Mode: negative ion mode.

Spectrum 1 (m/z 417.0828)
57.0345 63 C3H5O-
59.0138 65 C2H3O2-
61.9883 23
71.0138 24
83.0138 15
85.0295 56 C4H5O2-
99.0452 39
101.0244 27
107.0138 21
119.0504 21
121.0296 35
125.0245 18
129.0194 27
133.0294 70 C8H5O2-
149.0242 15
151.0037 47
175.0397 27
199.0403 22
284.0331 23
285.0403 999 C15H9O6- (loss of C5H8O4)
286.0436 70
417.0824 148 C20H17O10- precursor
-> Tentatively O=c1cc(-c2ccc(O)c(OC3OCC(O)C(O)C3O)c2)oc2cc(O)cc(O)c12 or a related isomer (C20H18O10, [M-H]-). Estimated probability 0.51. Energy setting: 27.5.

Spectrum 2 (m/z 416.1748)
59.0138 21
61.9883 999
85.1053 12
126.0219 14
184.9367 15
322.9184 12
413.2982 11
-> Tentative formulas, best first: C19H30NO7S- (score 0.37, explains 67%); C22H27ClN3O3- (score 0.17, explains 67%). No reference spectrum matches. Energy setting: 27.5.

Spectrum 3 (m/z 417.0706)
57.0345 289 C3H5O-
59.0138 146 C2H3O2-
79.9573 42
83.0138 26 C4H3O2-
85.0295 228 C4H5O2-
96.9601 329 HO4S-
99.0452 265 C5H7O2-
101.0245 132 C4H5O3-
125.0244 29 C6H5O3-
129.0197 38 C5H5O4-
135.0450 32 C8H7O2-
151.0402 26 C8H7O3-
161.0454 127 C6H9O5-
191.0195 84 C6H7O7-
193.0720 72 C7H13O6-
209.0302 34 C6H9O8-
223.0466 44 C7H11O8- (loss of C6H10O5S)
255.0176 38
273.0282 119
355.0699 43
357.0495 29 C11H17O11S- (loss of C2H4O2)
417.0706 999 C13H21O13S- precursor
-> C13H21O13S-; most likely C13H22O13S as [M-H]-. No structure assigned. Estimated probability 0.75. Energy setting: 27.5.
Ranked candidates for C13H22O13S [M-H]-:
- 43% COC1OC2COC(C1O)C2OC1OC(CO)C(OS(=O)(=O)O)C(O)C1O
- 6% O=S1(=O)OC2C(O)C(O)C(OC3OC(CO)C(O)C(O)C3O)C(CO)C2O1
- 51% something else

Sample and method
Study organism: Begonia cucullata
MS platform: Q Exactive
Dataset: Reference metabolome of Begonia cucullata, several tissues, redundant spectra removed
